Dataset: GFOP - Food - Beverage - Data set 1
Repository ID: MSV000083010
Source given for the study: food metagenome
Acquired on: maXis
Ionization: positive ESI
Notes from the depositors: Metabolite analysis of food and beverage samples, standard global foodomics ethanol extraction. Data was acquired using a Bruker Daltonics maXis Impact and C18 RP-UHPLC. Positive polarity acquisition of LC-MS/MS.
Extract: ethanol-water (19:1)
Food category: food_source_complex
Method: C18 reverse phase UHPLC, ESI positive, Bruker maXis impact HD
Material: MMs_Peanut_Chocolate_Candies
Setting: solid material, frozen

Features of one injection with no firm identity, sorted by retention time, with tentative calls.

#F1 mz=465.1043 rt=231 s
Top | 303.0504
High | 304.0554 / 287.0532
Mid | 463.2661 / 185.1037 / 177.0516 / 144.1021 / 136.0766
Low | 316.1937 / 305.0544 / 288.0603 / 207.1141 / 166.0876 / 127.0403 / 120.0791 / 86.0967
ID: The ion is C21H21O12+. Likely class: Flavonoids. A better scan would help confirm this.
Annotated peaks: m/z 303.0504 C15H11O7+

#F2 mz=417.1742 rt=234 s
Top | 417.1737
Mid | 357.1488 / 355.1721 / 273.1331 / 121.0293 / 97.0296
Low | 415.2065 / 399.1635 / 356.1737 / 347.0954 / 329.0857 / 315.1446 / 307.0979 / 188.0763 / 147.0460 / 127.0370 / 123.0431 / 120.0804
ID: Tentative formulas, best first: C21H23F2N4O3+ 0.86. Top candidate: [M+H]+ of C21H22F2N4O3. Assuming C21H23F2N4O3+: fragments: 399.1635 C21H21F2N4O2+, 347.0954 C16H13F2N4O3+, 329.0857 C16H11F2N4O2+, 147.0460 C6H8FO3+, 120.0804 C8H10N+. Losses from the precursor: H2O to 399.1635.

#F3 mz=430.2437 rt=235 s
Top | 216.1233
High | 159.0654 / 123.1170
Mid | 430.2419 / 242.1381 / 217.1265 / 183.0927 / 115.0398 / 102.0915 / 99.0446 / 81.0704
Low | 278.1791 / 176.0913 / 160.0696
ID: Likely COC(=O)CCC(=O)OCCN1C(C)(C)CC(OC(=O)CCC(=O)OC)CC1(C)C (C21H35NO8, [M+H]+). Likely class: Carboxylic acids and derivatives.
Annotated peaks: m/z 430.2419 C21H36NO8+ (precursor) | m/z 216.1233 C10H18NO4+ | m/z 159.0654 C7H11O4+ | m/z 123.1170 C9H15+ | m/z 115.0398 C5H7O3+ | m/z 102.0915 C5H12NO+ | m/z 99.0446 C5H7O2+ | m/z 81.0704 C6H9+
Ranked candidates for C21H35NO8 [M+H]+: COC(=O)CCC(=O)OCCN1C(C)(C)CC(OC(=O)CCC(=O)OC)CC1(C)C (0.78) | other (0.22)

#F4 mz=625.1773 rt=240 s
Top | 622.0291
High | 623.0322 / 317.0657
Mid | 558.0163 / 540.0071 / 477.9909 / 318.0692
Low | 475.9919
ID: The ion is C28H33O16+. Some main peaks are unassigned, so the spectrum may be mixed.

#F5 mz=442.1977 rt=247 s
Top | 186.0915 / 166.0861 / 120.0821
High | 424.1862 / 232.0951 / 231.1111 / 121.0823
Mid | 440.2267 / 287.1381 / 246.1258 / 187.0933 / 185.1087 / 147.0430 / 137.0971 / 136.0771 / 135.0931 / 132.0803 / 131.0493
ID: Likely formula C23H27N3O6 ([M+H]+, ion C23H28N3O6+). Likely class: Carboxylic acids and derivatives.
Annotated peaks: m/z 424.1862 C23H26N3O5+ (H2O lost) | m/z 287.1381 C13H21NO6+• | m/z 246.1258 C15H18O3+• | m/z 186.0915 C12H12NO+ | m/z 185.1087 C12H13N2+ | m/z 166.0861 C9H12NO2+ | m/z 147.0430 C7H5N3O+• | m/z 137.0971 C9H13O+ | m/z 132.0803 C9H10N+ | m/z 131.0493 C9H7O+
Ranked candidates for C23H27N3O6 [M+H]+: NC(CCC(=O)NC(Cc1ccccc1)C(=O)NC(Cc1ccccc1)C(=O)O)C(=O)O (in silico) (0.09) | NC(CCC(=O)NC(Cc1ccccc1)C(=O)O)C(=O)NC(Cc1ccccc1)C(=O)O (in silico) (0.08) | Glu-Phe-Phe, NC(CCC(=O)O)C(=O)NC(Cc1ccccc1)C(=O)NC(Cc1ccccc1)C(=O)O (0.04) | other (0.79)

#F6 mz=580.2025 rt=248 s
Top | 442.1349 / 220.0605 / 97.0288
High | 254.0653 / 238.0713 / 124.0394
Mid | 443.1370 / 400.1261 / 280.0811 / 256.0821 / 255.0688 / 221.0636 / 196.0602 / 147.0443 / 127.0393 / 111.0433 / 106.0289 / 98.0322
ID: Likely formula C27H33NO13 ([M+H]+, ion C27H34NO13+).
Annotated peaks: m/z 442.1349 C19H24NO11+ | m/z 400.1261 C17H22NO10+ | m/z 280.0811 C13H14NO6+ | m/z 256.0821 C11H14NO6+ | m/z 238.0713 C11H12NO5+ | m/z 220.0605 C11H10NO4+ | m/z 196.0602 C9H10NO4+ | m/z 147.0443 C9H7O2+ | m/z 127.0393 C6H7O3+ | m/z 124.0394 C6H6NO2+ | m/z 106.0289 C6H4NO+ | m/z 97.0288 C5H5O2+

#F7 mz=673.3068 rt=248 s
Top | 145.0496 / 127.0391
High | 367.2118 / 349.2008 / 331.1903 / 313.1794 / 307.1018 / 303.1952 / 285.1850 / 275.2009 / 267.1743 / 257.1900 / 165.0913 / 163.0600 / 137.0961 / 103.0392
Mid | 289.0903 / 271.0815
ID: Likely formula C32H48O15 ([M+H]+, ion C32H49O15+).
Annotated peaks: m/z 367.2118 C20H31O6+ | m/z 349.2008 C20H29O5+ | m/z 331.1903 C20H27O4+ | m/z 313.1794 C20H25O3+ | m/z 303.1952 C19H27O3+ | m/z 285.1850 C19H25O2+ | m/z 275.2009 C18H27O2+ | m/z 271.0815 C12H15O7+ | m/z 267.1743 C19H23O+ | m/z 257.1900 C18H25O+ | m/z 165.0913 C10H13O2+ | m/z 163.0600 C6H11O5+ | m/z 145.0496 C6H9O4+ | m/z 137.0961 C9H13O+ | m/z 127.0391 C6H7O3+ | m/z 103.0392 C4H7O3+

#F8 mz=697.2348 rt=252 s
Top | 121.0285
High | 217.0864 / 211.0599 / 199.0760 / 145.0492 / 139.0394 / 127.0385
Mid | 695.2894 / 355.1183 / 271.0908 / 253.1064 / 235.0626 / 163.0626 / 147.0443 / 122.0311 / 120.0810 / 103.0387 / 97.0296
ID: Likely formula C32H40O17 ([M+H]+, ion C32H41O17+).
Annotated peaks: m/z 355.1183 C20H19O6+ | m/z 217.0864 C13H13O3+ | m/z 211.0599 C10H11O5+ | m/z 199.0760 C13H11O2+ | m/z 147.0443 C9H7O2+ | m/z 145.0492 C6H9O4+ | m/z 139.0394 C7H7O3+ | m/z 127.0385 C6H7O3+ | m/z 121.0285 C7H5O2+ | m/z 103.0387 C4H7O3+ | m/z 97.0296 C5H5O2+

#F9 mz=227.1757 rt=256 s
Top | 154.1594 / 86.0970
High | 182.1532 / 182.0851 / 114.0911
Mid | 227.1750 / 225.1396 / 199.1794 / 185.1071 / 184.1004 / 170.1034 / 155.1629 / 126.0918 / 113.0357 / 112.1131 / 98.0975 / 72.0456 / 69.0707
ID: Likely formula C12H22N2O2 ([M+H]+, ion C12H23N2O2+). Likely class: Carboxylic acids and derivatives. A better scan would help confirm this.
Annotated peaks: m/z 227.1750 C12H23N2O2+ (precursor) | m/z 154.1594 C10H20N+ (C2H3NO2 lost) | m/z 126.0918 C7H12NO+ | m/z 114.0911 C6H12NO+ | m/z 113.0357 C4H5N2O2+ | m/z 112.1131 C7H14N+ | m/z 98.0975 C6H12N+ | m/z 86.0970 C5H12N+ | m/z 69.0707 C5H9+
Ranked candidates: Cyclo(L-leucyl-leucyl), CC(C)CC1NC(=O)C(CC(C)C)NC1=O as [M+H]+ (0.40) | Cyclo-(Leu-Ile), CCC(C)C1N=C(O)C(CC(C)C)N=C1O as [M+H]+ (0.07) | cyclo(L-isoleucyl-isoleucyl), CCC(C)C1NC(=O)C(C(C)CC)NC1=O as [M+H]+ (0.05) | Leucylleucine, CC(C)CC(N)C(=O)NC(CC(C)C)C(=O)O as [M+H-H2O]+ (0.04) | other (0.44)

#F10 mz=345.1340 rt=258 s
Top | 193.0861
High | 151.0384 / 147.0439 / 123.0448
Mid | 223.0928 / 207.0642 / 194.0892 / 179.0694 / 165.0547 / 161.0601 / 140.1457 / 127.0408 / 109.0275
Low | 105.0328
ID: The ion is C19H21O6+. A better scan would help confirm this.
Annotated peaks: m/z 193.0861 C11H13O3+ | m/z 165.0547 C9H9O3+ | m/z 161.0601 C10H9O2+ | m/z 151.0384 C8H7O3+ | m/z 147.0439 C9H7O2+ | m/z 123.0448 C7H7O2+
Ranked candidates for C19H22O7 [M+H-H2O]+: C=CC1C(O)OC=C(C(=O)OC)C1CC(=O)OCCc1ccc(O)cc1 (0.30) | COC(=O)C1=COC(C)C(C=O)C1CC(=O)OCCc1ccc(O)cc1 (0.06) | COC(=O)CC1C(C(=O)OCCc2ccc(O)cc2)=COC(C)C1C=O (0.03) | other (0.61)

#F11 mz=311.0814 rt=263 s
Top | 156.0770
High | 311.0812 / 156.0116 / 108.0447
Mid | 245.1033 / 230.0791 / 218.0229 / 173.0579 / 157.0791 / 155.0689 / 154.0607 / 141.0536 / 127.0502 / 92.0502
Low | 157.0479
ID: Likely Sulfadimethoxine, COc1cc(NS(=O)(=O)c2ccc(N)cc2)nc(OC)n1 (C12H14N4O4S, [M+H]+). Likely class: Benzene and substituted derivatives.
Annotated peaks: m/z 311.0812 C12H15N4O4S+ (precursor) | m/z 245.1033 C12H13N4O2+ (H2O2S lost) | m/z 218.0229 C6H8N3O4S+ (C6H7N lost) | m/z 156.0770 C6H10N3O2+ | m/z 156.0116 C6H6NO2S+ | m/z 154.0607 C6H8N3O2+ | m/z 127.0502 C5H7N2O2+ | m/z 108.0447 C6H6NO+ | m/z 92.0502 C6H6N+
Ranked candidates for C12H14N4O4S [M+H]+: Sulfadimethoxine, COc1cc(NS(=O)(=O)c2ccc(N)cc2)nc(OC)n1 (0.79) | sulphamoprine, COc1cc(OC)nc(NS(=O)(=O)c2ccc(N)cc2)n1 (0.09) | Sulfadoxine, COc1ncnc(NS(=O)(=O)c2ccc(N)cc2)c1OC (0.05) | other (0.07)

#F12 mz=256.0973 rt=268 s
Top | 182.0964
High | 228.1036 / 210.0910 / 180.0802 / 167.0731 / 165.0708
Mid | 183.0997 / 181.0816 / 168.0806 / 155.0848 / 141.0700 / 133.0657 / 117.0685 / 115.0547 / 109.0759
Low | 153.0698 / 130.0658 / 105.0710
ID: Tentatively O=Cc1ccc2n1C(Cc1ccccc1)C(=O)OC2 (C15H13NO3, [M+H]+).
Annotated peaks: m/z 210.0910 C14H12NO+ (CH2O2 lost) | m/z 182.0964 C13H12N+ (C2H2O3 lost) | m/z 180.0802 C13H10N+ (C2H4O3 lost) | m/z 168.0806 C12H10N+ (C3H4O3 lost) | m/z 167.0731 C12H9N+• | m/z 165.0708 C13H9+ (C2H5NO3 lost) | m/z 141.0700 C11H9+ | m/z 133.0657 C9H9O+ | m/z 115.0547 C9H7+
Ranked candidates for C15H13NO3 [M+H]+: O=Cc1ccc2n1C(Cc1ccccc1)C(=O)OC2 (0.62) | O=C(O)Cc1cc2c([nH]1)C(=O)c1ccccc1CC2 (0.04) | other (0.34)

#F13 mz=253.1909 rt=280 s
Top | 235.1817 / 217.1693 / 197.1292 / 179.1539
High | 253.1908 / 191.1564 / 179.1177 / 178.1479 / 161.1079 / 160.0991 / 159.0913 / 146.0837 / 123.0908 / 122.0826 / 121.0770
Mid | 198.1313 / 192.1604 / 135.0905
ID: Tentative composition C14H25N2O2+. This spectrum alone may not be enough to confirm it.

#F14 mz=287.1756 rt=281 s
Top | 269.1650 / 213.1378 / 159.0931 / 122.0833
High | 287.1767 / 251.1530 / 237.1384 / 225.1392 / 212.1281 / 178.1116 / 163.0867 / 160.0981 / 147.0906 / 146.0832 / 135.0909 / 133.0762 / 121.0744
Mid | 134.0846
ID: Losses from the precursor: H2O to 269.1650. Small ions: 133.0762 C8H9N2+.

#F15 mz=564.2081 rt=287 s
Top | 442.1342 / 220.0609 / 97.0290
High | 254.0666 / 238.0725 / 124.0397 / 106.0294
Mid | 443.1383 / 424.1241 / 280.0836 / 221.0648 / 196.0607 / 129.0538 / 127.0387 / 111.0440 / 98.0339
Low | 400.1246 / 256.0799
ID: Tentative composition C27H34NO12+.
Annotated peaks: m/z 442.1342 C19H24NO11+ | m/z 424.1241 C19H22NO10+ | m/z 254.0666 C11H12NO6+ | m/z 238.0725 C11H12NO5+ | m/z 220.0609 C11H10NO4+ | m/z 196.0607 C9H10NO4+ | m/z 127.0387 C6H7O3+ | m/z 124.0397 C6H6NO2+ | m/z 111.0440 C6H7O2+ | m/z 106.0294 C6H4NO+ | m/z 97.0290 C5H5O2+

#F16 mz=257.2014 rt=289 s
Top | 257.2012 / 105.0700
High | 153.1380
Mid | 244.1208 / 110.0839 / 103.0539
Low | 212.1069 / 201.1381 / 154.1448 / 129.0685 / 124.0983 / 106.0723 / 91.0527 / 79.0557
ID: Tentative formulas, best first: C17H25N2+ 0.49. Small ions: 105.0700 C8H9+, 103.0539 C8H7+.

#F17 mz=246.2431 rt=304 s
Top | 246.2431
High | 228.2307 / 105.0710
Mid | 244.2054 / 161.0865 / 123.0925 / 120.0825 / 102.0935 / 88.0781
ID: The ion is C14H32NO2+. A better scan would help confirm this.

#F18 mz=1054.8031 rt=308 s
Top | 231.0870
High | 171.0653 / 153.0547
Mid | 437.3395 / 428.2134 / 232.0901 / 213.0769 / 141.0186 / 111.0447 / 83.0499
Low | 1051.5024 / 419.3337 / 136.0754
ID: Small ions: 153.0547 C8H9O3+, 141.0186 C6H5O4+, 111.0447 C6H7O2+.

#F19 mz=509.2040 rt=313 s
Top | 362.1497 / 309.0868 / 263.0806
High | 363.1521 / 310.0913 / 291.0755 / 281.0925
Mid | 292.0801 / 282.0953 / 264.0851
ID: Likely formula C26H28N4O7 ([M+H]+, ion C26H29N4O7+).
Annotated peaks: m/z 362.1497 C21H20N3O3+ | m/z 309.0868 C17H13N2O4+ | m/z 291.0755 C14H13NO6+• | m/z 281.0925 C16H13N2O3+
Ranked candidates for C26H28N4O7 [M+H]+: CC(C)C(NC(=O)CN1C(=O)c2ccccc2N2C(=O)c3ccccc3C12)C(=O)NC(C(=O)O)C(C)O (in silico) (0.11) | CC(C)C(NC(=O)c1cc2c([nH]c3ccccc32)c(-c2ccc(CO)o2)n1)C(=O)NC(C(=O)O)C(C)O (in silico) (0.03) | other (0.86)

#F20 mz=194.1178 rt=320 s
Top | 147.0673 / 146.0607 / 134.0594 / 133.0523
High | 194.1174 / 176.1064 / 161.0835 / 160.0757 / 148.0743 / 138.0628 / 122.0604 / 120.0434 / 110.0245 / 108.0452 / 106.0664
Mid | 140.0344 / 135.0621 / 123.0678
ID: Likely formula C11H15NO2 ([M+H]+, ion C11H16NO2+).
Annotated peaks: m/z 194.1174 C11H16NO2+ (precursor) | m/z 161.0835 C10H11NO+• | m/z 160.0757 C10H10NO+ (CH6O lost) | m/z 147.0673 C9H9NO+• | m/z 146.0607 C9H8NO+ (C2H8O lost) | m/z 133.0523 C8H7NO+• | m/z 123.0678 C7H9NO+• | m/z 122.0604 C7H8NO+ (C4H8O lost) | m/z 110.0245 C5H4NO2+ (C6H12 lost) | m/z 108.0452 C6H6NO+ (C5H10O lost) | m/z 106.0664 C7H8N+ (C4H8O2 lost)

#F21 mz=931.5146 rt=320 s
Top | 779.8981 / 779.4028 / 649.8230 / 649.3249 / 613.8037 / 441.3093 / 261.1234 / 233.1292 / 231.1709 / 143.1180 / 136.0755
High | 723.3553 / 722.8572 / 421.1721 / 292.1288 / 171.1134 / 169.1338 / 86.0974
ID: Small ions: 171.1134 C8H15N2O2+, 169.1338 C9H17N2O+, 143.1180 C7H15N2O+.

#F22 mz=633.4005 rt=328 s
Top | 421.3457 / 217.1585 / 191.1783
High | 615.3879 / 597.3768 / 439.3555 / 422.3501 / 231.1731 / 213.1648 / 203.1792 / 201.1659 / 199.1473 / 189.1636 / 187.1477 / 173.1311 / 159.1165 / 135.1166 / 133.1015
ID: Likely formula C36H56O9 ([M+H]+, ion C36H57O9+).

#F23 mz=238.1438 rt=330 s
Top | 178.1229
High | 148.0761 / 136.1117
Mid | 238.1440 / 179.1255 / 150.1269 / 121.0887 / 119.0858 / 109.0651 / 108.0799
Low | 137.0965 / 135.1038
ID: Likely formula C13H19NO3 ([M+H]+, ion C13H20NO3+).
Annotated peaks: m/z 238.1440 C13H20NO3+ (precursor) | m/z 178.1229 C11H16NO+ (C2H4O2 lost) | m/z 148.0761 C9H10NO+ (C4H10O2 lost) | m/z 136.1117 C9H14N+ | m/z 119.0858 C9H11+ | m/z 109.0651 C7H9O+

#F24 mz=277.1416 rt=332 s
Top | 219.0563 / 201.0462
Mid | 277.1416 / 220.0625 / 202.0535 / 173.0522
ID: Tentative composition C14H22NaO4+. Another ion of the same compound would help confirm this. Some main peaks are unassigned, so the spectrum may be mixed.

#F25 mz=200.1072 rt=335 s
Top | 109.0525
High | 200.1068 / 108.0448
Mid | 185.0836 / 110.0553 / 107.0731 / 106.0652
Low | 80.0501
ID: [M+H]+ of C13H13NO; a weak lead is 3-(4-methylanilino)phenol, Cc1ccc(Nc2cccc(O)c2)cc1 or something close to it. Likely class: Benzene and substituted derivatives.
Annotated peaks: m/z 200.1068 C13H14NO+ (precursor) | m/z 109.0525 C6H7NO+• | m/z 108.0448 C6H6NO+ (C7H8 lost) | m/z 107.0731 C7H9N+• | m/z 106.0652 C7H8N+ (C6H6O lost)
